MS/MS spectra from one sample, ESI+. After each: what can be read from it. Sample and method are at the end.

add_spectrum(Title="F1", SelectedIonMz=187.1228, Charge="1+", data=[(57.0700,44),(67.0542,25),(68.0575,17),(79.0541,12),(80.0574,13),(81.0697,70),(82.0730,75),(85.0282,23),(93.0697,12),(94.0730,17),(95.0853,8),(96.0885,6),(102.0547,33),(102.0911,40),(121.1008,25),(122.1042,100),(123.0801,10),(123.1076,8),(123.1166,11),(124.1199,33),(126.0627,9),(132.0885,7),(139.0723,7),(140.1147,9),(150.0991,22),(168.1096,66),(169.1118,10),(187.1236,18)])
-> By mass alone: 123.1166 C9H15+, 95.0853 C7H11+, 93.0697 C7H9+, 81.0697 C6H9+, 79.0541 C6H7+, 67.0542 C5H7+. RT 0.5 min.

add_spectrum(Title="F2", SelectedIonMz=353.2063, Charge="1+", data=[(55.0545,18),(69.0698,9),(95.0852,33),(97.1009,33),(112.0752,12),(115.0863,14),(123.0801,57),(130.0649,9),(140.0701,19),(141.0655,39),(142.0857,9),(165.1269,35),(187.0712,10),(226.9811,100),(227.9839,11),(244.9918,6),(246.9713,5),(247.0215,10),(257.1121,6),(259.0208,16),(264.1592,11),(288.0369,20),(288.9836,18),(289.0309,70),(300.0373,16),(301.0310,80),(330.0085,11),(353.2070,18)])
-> Tentative composition C18H29N2O5+. A better scan would help confirm this. Some main peaks are unassigned, so the spectrum may be mixed. RT 1.4 min.

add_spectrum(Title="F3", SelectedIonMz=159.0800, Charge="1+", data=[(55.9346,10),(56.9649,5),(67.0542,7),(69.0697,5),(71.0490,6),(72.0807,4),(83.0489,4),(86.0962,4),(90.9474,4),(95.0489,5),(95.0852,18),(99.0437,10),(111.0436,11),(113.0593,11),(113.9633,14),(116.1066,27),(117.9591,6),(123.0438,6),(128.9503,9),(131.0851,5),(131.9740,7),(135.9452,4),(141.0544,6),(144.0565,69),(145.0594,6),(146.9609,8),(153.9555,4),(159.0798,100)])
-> Ion C11H11O+, likely [M+H]+ of C11H10O; structure open. RT 1.9 min.

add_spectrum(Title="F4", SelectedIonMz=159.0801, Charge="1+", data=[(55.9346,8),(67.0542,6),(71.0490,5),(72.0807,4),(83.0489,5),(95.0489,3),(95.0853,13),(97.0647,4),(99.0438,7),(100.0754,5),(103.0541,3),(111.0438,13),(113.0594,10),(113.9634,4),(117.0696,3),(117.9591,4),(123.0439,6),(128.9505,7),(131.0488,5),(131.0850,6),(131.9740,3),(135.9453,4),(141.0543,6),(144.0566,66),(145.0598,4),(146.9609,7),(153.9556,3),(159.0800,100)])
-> Fragment formulas: 131.0850 C10H11+, 67.0542 C5H7+. Ion C11H11O+, likely [M+H]+ of C11H10O; structure open. Estimated probability 0.74. RT 2.5 min.
Candidates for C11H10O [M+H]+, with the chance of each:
2-methoxynaphthalene, COc1ccc2ccccc2c1 0.08
1-methoxynaphthalene, COc1cccc2ccccc12 0.07
not listed 0.85

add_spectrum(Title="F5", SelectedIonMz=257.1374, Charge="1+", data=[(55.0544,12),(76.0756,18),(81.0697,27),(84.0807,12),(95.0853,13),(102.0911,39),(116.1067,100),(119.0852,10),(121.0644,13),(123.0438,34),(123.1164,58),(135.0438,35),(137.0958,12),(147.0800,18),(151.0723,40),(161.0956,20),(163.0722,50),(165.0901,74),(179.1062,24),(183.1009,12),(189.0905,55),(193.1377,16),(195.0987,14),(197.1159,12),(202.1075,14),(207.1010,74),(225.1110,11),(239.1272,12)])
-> Neutral losses: H2O to 239.1272, CH4O to 225.1110, C2H4O2 to 197.1159, C6H10O5 to 95.0853. By mass alone: 123.1164 C9H15+, 123.0438 C7H7O2+, 121.0644 C8H9O+, 116.1067 C6H14NO+, 102.0911 C5H12NO+, 95.0853 C7H11+, 81.0697 C6H9+, 76.0756 C3H10NO+. RT 2.9 min.

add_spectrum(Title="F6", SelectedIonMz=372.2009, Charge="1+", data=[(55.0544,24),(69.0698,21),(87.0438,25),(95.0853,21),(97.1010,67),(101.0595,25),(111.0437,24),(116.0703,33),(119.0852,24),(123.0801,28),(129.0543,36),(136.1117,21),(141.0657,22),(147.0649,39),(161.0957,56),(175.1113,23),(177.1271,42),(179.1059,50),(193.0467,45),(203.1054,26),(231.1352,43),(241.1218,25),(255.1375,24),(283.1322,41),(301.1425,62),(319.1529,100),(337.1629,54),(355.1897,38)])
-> Neutral losses: H2O + NH3 to 337.1629. Tentative composition C18H30NO7+. Estimated probability 0.59. RT 4.0 min.

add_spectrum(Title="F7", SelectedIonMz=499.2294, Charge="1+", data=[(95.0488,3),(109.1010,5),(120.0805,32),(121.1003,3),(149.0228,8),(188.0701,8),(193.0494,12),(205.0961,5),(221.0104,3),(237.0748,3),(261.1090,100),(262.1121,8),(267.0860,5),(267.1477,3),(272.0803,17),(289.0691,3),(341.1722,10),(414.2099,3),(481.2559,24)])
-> By mass alone: 120.0805 C8H10N+, 109.1010 C8H13+. Commonly read as 120.0805 (phenylalanine immonium), though other structures fit. RT 4.1 min.

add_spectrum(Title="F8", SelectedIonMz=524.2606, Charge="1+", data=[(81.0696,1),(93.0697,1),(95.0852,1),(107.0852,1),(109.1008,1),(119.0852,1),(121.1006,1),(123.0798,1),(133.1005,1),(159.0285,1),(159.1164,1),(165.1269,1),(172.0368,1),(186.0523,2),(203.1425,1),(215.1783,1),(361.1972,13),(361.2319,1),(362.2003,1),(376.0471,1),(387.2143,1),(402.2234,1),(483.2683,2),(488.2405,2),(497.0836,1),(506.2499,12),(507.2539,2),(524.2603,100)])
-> Neutral losses: H2O to 506.2499, 2 H2O to 488.2405. Fragment formulas: 506.2499 C28H37NNaO6+, 361.1972 C19H30NaO5+, 186.0523 C9H9NNaO2+, 172.0368 C8H7NNaO2+, 165.1269 C11H17O+, 159.0285 C6H7O5+. Ion C28H39NNaO7+, likely [M+Na]+ of C28H39NO7; structure open. Estimated probability 0.86. RT 5.0 min.

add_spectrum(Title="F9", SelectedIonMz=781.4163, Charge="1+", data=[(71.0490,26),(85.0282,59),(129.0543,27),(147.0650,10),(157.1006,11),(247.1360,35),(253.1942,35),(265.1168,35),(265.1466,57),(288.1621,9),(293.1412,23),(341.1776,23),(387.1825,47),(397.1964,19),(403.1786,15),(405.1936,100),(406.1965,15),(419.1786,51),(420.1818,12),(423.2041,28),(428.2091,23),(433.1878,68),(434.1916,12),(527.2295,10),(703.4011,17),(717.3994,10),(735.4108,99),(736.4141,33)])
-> Neutral losses: CH2O2 to 735.4108. By mass alone: 157.1006 C12H13+, 147.0650 C6H11O4+, 129.0543 C6H9O3+, 85.0282 C4H5O2+, 71.0490 C4H7O+. RT 5.6 min.

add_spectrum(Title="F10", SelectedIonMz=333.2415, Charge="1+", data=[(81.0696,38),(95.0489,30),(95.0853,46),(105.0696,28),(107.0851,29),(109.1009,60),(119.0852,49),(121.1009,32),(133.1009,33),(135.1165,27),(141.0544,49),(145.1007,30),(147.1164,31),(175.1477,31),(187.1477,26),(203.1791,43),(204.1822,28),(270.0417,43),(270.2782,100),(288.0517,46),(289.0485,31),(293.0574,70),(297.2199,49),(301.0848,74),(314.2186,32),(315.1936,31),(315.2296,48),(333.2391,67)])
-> Neutral losses: 2 H2O to 297.2199. Peaks explained: 297.2199 C21H29O+, 141.0544 C7H9O3+, 119.0852 C9H11+, 109.1009 C8H13+. Tentative composition C21H33O3+. Estimated probability 0.78. RT 5.6 min.

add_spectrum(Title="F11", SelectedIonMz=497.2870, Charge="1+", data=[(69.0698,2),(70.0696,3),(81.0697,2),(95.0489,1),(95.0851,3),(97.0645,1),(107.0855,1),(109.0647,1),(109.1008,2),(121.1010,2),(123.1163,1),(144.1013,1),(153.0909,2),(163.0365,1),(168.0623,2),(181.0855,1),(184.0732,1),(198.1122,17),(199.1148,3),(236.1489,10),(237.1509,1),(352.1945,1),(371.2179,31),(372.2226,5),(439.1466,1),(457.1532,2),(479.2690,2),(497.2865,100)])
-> By mass alone: 153.0909 C9H13O2+, 109.1008 C8H13+, 95.0851 C7H11+, 81.0697 C6H9+, 69.0698 C5H9+. RT 6.1 min.

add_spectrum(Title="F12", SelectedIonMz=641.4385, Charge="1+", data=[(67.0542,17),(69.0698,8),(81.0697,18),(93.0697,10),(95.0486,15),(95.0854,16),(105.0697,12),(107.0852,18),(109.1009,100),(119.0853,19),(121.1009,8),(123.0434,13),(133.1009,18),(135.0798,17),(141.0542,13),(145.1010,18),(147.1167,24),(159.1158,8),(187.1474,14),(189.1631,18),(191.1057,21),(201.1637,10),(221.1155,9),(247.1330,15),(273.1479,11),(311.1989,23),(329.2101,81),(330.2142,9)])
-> Tentative composition C39H61O7+. Estimated probability 0.78. RT 7.3 min.

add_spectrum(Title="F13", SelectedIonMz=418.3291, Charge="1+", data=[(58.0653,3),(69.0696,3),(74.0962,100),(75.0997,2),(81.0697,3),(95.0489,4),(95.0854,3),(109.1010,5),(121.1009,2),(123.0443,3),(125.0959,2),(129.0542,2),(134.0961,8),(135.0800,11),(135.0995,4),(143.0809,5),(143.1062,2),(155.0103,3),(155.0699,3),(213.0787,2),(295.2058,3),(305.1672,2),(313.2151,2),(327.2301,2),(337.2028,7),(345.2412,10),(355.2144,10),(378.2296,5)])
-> Tentative composition C24H45NNaO3+. Another ion of the same compound would help confirm this. Estimated probability 0.64. RT 7.4 min.

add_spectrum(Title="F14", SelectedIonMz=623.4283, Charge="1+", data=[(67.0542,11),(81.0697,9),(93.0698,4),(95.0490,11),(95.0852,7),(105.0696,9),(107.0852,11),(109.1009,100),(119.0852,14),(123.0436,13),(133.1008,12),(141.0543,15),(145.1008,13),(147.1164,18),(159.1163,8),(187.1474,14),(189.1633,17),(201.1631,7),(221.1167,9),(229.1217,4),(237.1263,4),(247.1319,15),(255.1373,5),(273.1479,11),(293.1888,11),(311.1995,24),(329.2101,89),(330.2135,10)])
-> Tentative composition C39H59O6+. Another ion of the same compound would help confirm this. Estimated probability 0.76. RT 8.0 min.

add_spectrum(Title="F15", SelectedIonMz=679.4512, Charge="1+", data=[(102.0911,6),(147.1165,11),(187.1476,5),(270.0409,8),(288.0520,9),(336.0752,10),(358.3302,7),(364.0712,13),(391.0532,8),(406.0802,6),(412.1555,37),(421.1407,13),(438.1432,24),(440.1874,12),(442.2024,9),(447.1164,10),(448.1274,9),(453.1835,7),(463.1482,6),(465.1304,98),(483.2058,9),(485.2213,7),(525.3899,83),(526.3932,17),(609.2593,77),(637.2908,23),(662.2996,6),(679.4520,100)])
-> Ion formula C40H64NaO7+; adduct and structure open. Another ion of the same compound would help confirm this. Some main peaks are unassigned, so the spectrum may be mixed. RT 8.4 min.

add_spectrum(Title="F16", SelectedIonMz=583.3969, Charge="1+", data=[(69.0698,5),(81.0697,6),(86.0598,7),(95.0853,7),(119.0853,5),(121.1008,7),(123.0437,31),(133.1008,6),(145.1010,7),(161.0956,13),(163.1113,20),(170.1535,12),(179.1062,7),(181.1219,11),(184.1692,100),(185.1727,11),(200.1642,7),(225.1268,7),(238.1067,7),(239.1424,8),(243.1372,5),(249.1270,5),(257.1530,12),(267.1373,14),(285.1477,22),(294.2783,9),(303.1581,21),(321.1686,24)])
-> Tentative composition C34H56NaO6+. Another ion of the same compound would help confirm this. Estimated probability 0.54. RT 9.1 min.

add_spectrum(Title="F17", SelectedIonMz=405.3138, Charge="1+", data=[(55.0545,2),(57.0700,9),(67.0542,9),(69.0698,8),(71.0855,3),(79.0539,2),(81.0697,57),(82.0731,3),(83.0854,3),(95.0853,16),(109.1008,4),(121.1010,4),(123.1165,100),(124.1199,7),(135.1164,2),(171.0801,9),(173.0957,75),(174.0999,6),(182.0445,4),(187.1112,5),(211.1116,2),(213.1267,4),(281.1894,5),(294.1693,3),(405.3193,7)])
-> Tentative composition C29H41O+. Another ion of the same compound would help confirm this. Estimated probability 0.90. RT 9.3 min.

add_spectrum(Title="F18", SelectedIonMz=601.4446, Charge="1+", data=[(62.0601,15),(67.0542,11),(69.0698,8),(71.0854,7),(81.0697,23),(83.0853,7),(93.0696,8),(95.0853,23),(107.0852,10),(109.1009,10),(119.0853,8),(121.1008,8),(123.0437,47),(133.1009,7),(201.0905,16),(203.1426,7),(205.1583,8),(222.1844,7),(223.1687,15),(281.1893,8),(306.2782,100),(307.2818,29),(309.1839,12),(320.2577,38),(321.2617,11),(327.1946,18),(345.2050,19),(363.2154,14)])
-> By mass alone: 123.0437 C7H7O2+, 109.1009 C8H13+, 107.0852 C8H11+, 95.0853 C7H11+, 81.0697 C6H9+, 69.0698 C5H9+, 67.0542 C5H7+, 62.0601 C2H8NO+. RT 9.8 min.

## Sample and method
Sample origin: Alternaria
MS platform: Q Exactive
Study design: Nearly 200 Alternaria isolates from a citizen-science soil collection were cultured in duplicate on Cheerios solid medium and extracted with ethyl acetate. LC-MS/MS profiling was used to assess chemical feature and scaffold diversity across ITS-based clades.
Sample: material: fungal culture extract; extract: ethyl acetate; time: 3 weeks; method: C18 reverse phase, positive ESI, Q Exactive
Title: Chemical and Genetic Fungal Diversity
